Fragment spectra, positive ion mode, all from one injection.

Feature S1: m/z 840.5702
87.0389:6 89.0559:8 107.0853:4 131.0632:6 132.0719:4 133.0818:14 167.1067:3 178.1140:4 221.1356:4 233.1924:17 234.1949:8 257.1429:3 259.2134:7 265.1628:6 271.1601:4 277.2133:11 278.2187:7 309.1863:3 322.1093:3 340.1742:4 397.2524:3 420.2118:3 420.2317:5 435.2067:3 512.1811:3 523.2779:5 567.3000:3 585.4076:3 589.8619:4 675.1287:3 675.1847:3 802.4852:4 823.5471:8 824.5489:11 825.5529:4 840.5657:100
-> Ion formula probably C42H82NO15+. This spectrum alone may not be enough to confirm it. RT = 10.0 min

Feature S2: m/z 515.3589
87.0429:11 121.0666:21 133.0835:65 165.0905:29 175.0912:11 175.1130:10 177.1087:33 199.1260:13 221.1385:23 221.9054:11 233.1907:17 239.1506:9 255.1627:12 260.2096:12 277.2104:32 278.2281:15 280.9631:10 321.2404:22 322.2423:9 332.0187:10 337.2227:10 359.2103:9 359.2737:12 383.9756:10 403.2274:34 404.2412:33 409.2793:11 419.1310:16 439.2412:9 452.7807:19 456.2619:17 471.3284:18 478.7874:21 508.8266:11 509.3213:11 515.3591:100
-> Ion formula probably C28H51O8+. A better scan would help confirm this. Much of the strong signal is not assigned to this ion. RT = 10.0 min

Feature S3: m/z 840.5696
89.0547:7 119.0846:3[C9H11+] 121.0594:3 121.1026:2 131.0630:2 133.0846:8 147.0805:5[C10H11O+] 149.1015:3 155.0672:2 160.0865:2 166.0879:3 171.0518:2 177.1090:8 207.1410:3 216.1002:3[C13H14NO2+] 233.1887:17 234.1931:6 237.1341:3[C10H21O6+] 261.1837:3[C17H25O2+] 277.2166:15[C18H29O2+] 308.9182:3 357.1793:3 375.2078:3[C29H27+] 397.2480:3[C29H33O+] 422.9125:3 559.3683:3[C26H55O12+] 567.2905:3 595.3255:2[C28H51O13+] 731.6683:2 773.4141:4 788.3987:3 823.5364:11[C42H79O15+ (NH3 lost)] 823.6432:3 824.5544:4 836.0324:3 840.5712:100[C42H82NO15+ precursor]
-> Ion formula probably C42H82NO15+. This spectrum alone may not be enough to confirm it. RT = 10.0 min.
Candidates for C42H78O15 [M+NH4]+, with the chance of each: Triton X-100.14, CC(C)(C)CC(C)(C)c1ccc(OCCOCCOCCOCCOCCOCCOCCOCCOCCOCCOCCOCCOCCOCCO)cc1 (0.22); CCCCCCCCc1ccc(OCCOCCOCCOCCOCCOCCOCCOCCOCCOCCOCCOCCOCCOCCO)cc1 (0.13); other (0.65)

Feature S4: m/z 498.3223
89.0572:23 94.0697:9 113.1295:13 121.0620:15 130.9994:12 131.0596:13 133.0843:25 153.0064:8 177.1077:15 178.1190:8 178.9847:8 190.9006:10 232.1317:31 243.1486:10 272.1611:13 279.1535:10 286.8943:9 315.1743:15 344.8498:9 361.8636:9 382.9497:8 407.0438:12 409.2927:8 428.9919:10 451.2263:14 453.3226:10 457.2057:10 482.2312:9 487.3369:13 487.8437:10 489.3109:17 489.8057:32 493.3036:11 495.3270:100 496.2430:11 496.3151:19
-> Ion formula probably C23H48NO10+. This spectrum alone may not be enough to confirm it. Much of the strong signal is not assigned to this ion. RT = 10.0 min

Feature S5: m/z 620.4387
89.0550:9 90.0588:1 93.0655:1 95.0503:1 113.1283:1 119.0470:1 121.0621:3 131.0686:1 133.0829:8 135.0826:1 147.0775:2 149.0936:1 163.1241:1 164.0041:1 165.0904:4[C10H13O2+] 177.1106:5[C8H17O4+] 188.0656:1 193.1263:2 209.1151:3[C12H17O3+] 221.1375:1 233.1910:12 234.1934:2 265.1631:1 277.2168:10[C18H29O2+] 278.2204:4 309.1920:1 321.2454:2 409.2856:1 468.6650:1 491.2856:4[C24H43O10+] 492.2737:1 603.4088:24[C32H59O10+ (NH3 lost)] 604.4158:9 605.4105:2 606.4194:1 620.4373:100[C32H62NO10+ precursor]
-> Tentatively Igepal CA, CC(C)(C)CC(C)(C)c1ccc(OCCOCCOCCOCCOCCOCCOCCOCCOCCO)cc1 (C32H58O10, [M+NH4]+). Class: Benzene and substituted derivatives. RT = 10.0 min.
Candidates for C32H58O10 [M+NH4]+, with the chance of each: Igepal CA, CC(C)(C)CC(C)(C)c1ccc(OCCOCCOCCOCCOCCOCCOCCOCCOCCO)cc1 (0.58); CCCCCCCCc1ccc(OCCOCCOCCOCCOCCOCCOCCOCCOCCO)cc1 (0.13); other (0.29)

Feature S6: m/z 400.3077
89.0601:4 120.0842:2 121.0612:9 133.0820:11 165.0984:5 166.0921:2 177.1113:2 186.1168:3 210.1206:2 233.9076:2 271.1541:100[C14H23O5+] 272.1574:6 305.1699:2 307.1688:2 324.2488:3 360.2147:3 371.1869:2 380.9443:2 383.2816:40 383.7190:1 384.2427:3 384.2834:10 393.1119:3 396.2922:3 396.7091:3 400.3094:12
-> Composition C22H42NO5+; not identified further. A better scan would help confirm this. RT = 10.1 min

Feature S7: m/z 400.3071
90.0630:3 101.0920:2 121.0608:3 133.0769:4 135.1179:4 150.9766:2 159.1327:3 165.0911:11[C10H13O2+] 166.0917:5 177.1050:6 184.1044:2 188.0491:3 189.1620:4 194.9470:3 199.1214:3 205.0278:2 209.1140:2 221.1349:4 227.1107:2 233.1741:2 244.8936:2 269.1523:2 271.1550:100[C14H23O5+] 272.1533:10 272.1962:3 273.8092:2 273.8665:2 294.9362:2 297.1067:3 343.2169:4 358.2596:2 360.3322:2 368.2003:3 383.2816:46 384.2837:18 385.2870:2
-> Composition C22H42NO5+; not identified further. A better scan would help confirm this. RT = 10.1 min

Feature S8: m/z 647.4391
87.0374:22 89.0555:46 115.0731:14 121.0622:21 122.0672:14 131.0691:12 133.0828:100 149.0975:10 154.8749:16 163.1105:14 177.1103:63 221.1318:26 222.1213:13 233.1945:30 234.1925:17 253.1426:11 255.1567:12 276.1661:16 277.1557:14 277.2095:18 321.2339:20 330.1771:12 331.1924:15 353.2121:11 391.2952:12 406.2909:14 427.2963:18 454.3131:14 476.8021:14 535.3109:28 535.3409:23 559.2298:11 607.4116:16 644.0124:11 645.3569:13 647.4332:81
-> Ion formula probably C34H63O11+. A better scan would help confirm this. Much of the strong signal is not assigned to this ion. RT = 10.1 min

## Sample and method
Source: Citrus sinensis
Instrument: maXis 4G
Extract: ethanol (100%)
Material: leaf
Title: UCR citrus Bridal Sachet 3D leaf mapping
